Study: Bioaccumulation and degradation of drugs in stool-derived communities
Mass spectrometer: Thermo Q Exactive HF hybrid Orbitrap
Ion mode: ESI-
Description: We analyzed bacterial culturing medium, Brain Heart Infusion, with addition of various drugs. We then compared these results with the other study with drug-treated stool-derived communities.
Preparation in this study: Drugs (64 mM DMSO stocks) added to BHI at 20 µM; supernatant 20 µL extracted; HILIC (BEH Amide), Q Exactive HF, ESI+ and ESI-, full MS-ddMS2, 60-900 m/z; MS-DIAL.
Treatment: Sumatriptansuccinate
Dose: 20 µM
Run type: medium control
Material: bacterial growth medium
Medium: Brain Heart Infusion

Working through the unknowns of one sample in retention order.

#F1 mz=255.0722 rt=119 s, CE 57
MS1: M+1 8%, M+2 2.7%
• 66.0102:12.7%
• 70.7841:14.8%
• 75.0078:100.0% (C2H3O3-)
• 82.3337:12.8%
• 89.2067:13.6%
• 157.5564:17.7%
Interpretation: The ion is C8H15O9-. This scan alone may not settle the call.
Ranked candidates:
- Gluconic acid, O=C(O)C(O)C(O)C(O)C(O)CO as [M+CH3COO]- 0.29
- 2,3,4,5,6,7,8-heptahydroxyoctanoic acid, O=C(O)C(O)C(O)C(O)C(O)C(O)C(O)CO as [M-H]- 0.07
- other 0.64

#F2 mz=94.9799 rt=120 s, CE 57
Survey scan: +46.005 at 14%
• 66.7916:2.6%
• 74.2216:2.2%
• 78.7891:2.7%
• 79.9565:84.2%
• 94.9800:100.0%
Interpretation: Ion CH3O3S-, likely [M-H]- of CH4O3S; structure open. This scan alone may not settle the call.
Ranked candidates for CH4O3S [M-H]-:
- Methanesulfonic acid, CS(=O)(=O)O 0.19
- methanesulfinoperoxoic acid, CS(=O)OO 0.05
- other 0.76

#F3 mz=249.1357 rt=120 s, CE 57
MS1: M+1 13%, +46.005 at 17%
• 67.0293:21.9% (C3H3N2-)
• 68.9646:1.2%
• 81.0448:1.5%
• 82.0652:1.4%
• 83.0243:1.9%
• 84.0078:1.7%
• 93.0449:10.5% (C5H5N2-)
• 94.1103:1.4%
• 110.0112:1.7%
• 111.0193:8.9% (C4H3N2O2-)
• 112.0271:4.2%
• 126.0913:3.1%
• 140.0711:3.9% (C7H10NO2-)
• 144.1526:1.5%
• 155.0820:1.6%
• 167.0818:3.0%
• 169.0625:1.6%
• 169.0976:92.0% (C8H13N2O2- (C4H4N2 lost))
• 169.1431:1.6%
• 181.0970:6.9% (C9H13N2O2- (C3H4N2 lost))
• 188.1185:2.0%
• 206.1303:7.0% (C11H16N3O- (HNCO lost))
• 249.1357:100.0% (C12H17N4O2- (precursor))
Interpretation: Tentatively Cyclo(histidyl-leucyl), CC(C)CC1NC(=O)C(Cc2cnc[nH]2)NC1=O or a related isomer (C12H18N4O2, [M-H]-).
Ranked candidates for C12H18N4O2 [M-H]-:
- Cyclo(histidyl-leucyl), CC(C)CC1NC(=O)C(Cc2cnc[nH]2)NC1=O 0.67
- other 0.33

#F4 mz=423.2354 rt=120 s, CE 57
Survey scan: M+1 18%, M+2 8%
• 56.0978:17.3%
• 64.0400:19.4% (CH6NO2-)
• 90.9609:14.9%
• 91.2747:16.6%
• 243.1710:100.0% (C12H23N2O3-)
• 288.5211:18.6%
Interpretation: Best ion formula, uncertain: C18H35N2O9-. Another ion of the same compound would help confirm this.

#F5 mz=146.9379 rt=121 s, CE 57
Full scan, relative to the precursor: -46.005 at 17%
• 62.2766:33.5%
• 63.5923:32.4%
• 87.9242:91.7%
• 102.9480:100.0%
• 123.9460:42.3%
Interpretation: Probably not a sample metabolite as such: iron adduct ion, FeC2H3O4-.

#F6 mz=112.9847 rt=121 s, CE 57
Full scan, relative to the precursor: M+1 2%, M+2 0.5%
• 68.9948:100.0% (CF3- (CO2 lost))
• 112.9845:4.9% (C2F3O2- (precursor))
Interpretation: [M-H]- of C2HF3O2, probably Trifluoroacetic acid, O=C(O)C(F)(F)F. Class: Carboxylic acids and derivatives. This scan alone may not settle the call.
Ranked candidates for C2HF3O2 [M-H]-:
- Trifluoroacetic acid, O=C(O)C(F)(F)F 0.77
- other 0.23

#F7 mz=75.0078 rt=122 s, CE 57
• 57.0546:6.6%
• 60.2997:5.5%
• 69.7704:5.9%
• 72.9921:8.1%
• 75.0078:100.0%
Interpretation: The ion is C2H3O3-. This scan alone may not settle the call.

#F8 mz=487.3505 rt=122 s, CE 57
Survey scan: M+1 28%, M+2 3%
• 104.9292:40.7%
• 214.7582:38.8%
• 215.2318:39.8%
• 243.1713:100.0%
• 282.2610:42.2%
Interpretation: The ion is C24H47N4O6-. Another ion of the same compound would help confirm this.

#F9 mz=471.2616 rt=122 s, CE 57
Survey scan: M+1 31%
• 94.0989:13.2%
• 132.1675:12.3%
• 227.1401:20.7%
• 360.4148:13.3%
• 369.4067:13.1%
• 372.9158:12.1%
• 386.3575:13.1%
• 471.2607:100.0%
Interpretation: Best ion formula, uncertain: C25H35N4O5-. Another ion of the same compound would help confirm this.

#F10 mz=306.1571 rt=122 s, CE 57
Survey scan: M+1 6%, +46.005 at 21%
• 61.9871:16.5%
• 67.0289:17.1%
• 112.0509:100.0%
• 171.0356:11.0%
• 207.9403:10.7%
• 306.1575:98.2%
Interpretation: Unknown.

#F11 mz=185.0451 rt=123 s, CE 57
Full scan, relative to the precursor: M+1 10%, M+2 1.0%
• 55.0179:20.4% (C3H3O-)
• 59.0129:28.2% (C2H3O2-)
• 71.0494:4.1% (C4H7O-)
• 73.0283:10.3% (C3H5O2-)
• 74.0240:4.7%
• 81.0337:4.9% (C5H5O-)
• 83.0127:14.3% (C4H3O2-)
• 85.0286:50.5% (C4H5O2-)
• 85.0810:4.8%
• 87.0077:18.2% (C3H3O3- (C5H6O2 lost))
• 97.0286:4.5% (C5H5O2- (C3H4O3 lost))
• 99.0443:47.2% (C5H7O2- (C3H2O3 lost))
• 111.0080:68.3% (C5H3O3- (C3H6O2 lost))
• 113.0238:27.6% (C5H5O3- (C3H4O2 lost))
• 115.0387:5.1% (C5H7O3- (C3H2O2 lost))
• 123.0442:20.6% (C7H7O2- (CH2O3 lost))
• 125.0237:58.1% (C6H5O3- (C2H4O2 lost))
• 141.0546:5.7% (C7H9O3- (CO2 lost))
• 143.0343:13.7% (C6H7O4- (C2H2O lost))
• 167.0341:33.1% (C8H7O4- (H2O lost))
• 185.0451:100.0% (C8H9O5- (precursor))
Interpretation: Best ion formula, uncertain: C8H9O5-. This spectrum alone may not be enough to confirm it.

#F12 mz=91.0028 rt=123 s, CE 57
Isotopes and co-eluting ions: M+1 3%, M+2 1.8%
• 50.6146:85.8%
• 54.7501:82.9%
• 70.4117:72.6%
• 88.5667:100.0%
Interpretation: Reads as inorganic or metal-containing ion. This scan alone may not settle the call.

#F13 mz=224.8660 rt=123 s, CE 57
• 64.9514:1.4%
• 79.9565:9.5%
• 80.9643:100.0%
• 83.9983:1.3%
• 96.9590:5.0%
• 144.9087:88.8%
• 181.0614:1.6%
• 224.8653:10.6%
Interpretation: Reads as inorganic or metal-containing ion.

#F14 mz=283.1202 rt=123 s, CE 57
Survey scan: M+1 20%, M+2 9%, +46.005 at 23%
• 58.0427:5.7%
• 60.0401:5.0%
• 67.0292:21.8% (C3H3N2-)
• 111.0192:42.0% (C4H3N2O2-)
• 124.0278:5.2%
• 136.0509:6.5% (C6H6N3O-)
• 146.0609:12.0% (C9H8NO-)
• 166.8749:5.8%
• 185.0721:5.8% (C11H9N2O- (C4H6N2O lost))
• 203.0819:46.1% (C11H11N2O2- (C4H4N2 lost))
• 238.0987:14.5% (C14H12N3O- (CH3NO lost))
• 240.1143:9.5% (C14H14N3O- (HNCO lost))
• 246.0590:6.0%
• 283.1206:100.0% (C15H15N4O2- (precursor))
Interpretation: Likely CYCLO(-HIS-PHE), O=C1NC(Cc2cnc[nH]2)C(=O)NC1Cc1ccccc1 or a close isomer (C15H16N4O2, [M-H]-).
Ranked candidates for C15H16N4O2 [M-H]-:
- CYCLO(-HIS-PHE), O=C1NC(Cc2cnc[nH]2)C(=O)NC1Cc1ccccc1 0.73
- other 0.27

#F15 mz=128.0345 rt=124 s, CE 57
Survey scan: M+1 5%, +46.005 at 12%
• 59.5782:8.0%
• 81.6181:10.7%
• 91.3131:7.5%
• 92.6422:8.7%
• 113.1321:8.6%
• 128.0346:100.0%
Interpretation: The ion is C5H6NO3-. This scan alone may not settle the call.

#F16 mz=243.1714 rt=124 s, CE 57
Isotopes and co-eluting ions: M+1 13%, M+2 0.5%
• 90.8745:2.1%
• 129.1028:2.8% (C6H13N2O-)
• 130.0864:21.1% (C6H12NO2-)
• 199.1808:10.4% (C11H23N2O- (CO2 lost))
• 243.1714:100.0% (C12H23N2O3- (precursor))
Interpretation: Ion C12H23N2O3-, likely [M-H]- of C12H24N2O3; structure open.
Ranked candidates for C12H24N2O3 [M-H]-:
- Leucylleucine, CC(C)CC(N)C(=O)NC(CC(C)C)C(=O)O 0.30
- H-Leu-Ile-OH, CCC(C)C(NC(=O)C(N)CC(C)C)C(=O)O 0.13
- H-Ile-Leu-OH, CCC(C)C(N)C(=O)NC(CC(C)C)C(=O)O 0.05
- Isoleucylisoleucine, CCC(C)C(N)C(=O)NC(C(=O)O)C(C)CC 0.04
- other 0.48

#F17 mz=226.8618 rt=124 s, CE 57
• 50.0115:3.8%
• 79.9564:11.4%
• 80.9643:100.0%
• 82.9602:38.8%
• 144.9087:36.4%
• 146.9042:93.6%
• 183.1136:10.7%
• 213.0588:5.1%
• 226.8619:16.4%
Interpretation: Reads as inorganic or metal-containing ion. The spectrum may be mixed.

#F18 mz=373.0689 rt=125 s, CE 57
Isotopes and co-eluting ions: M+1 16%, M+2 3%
• 68.9947:95.7% (CF3-)
• 84.0000:21.4%
• 112.9849:100.0%
• 134.8227:25.5%
• 183.0682:26.2% (C6H15O4S-)
• 340.9632:23.2%
Interpretation: Tentatively PyroGlu-Met, CSCCC(NC(=O)C1CCC(=O)N1)C(=O)O or a related isomer (C10H16N2O4S, [M+CF3COO]-). Another ion of the same compound would help confirm this.

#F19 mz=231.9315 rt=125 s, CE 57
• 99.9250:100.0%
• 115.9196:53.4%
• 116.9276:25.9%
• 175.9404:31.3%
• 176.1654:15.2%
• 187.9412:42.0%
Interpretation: Reads as inorganic or metal-containing ion.
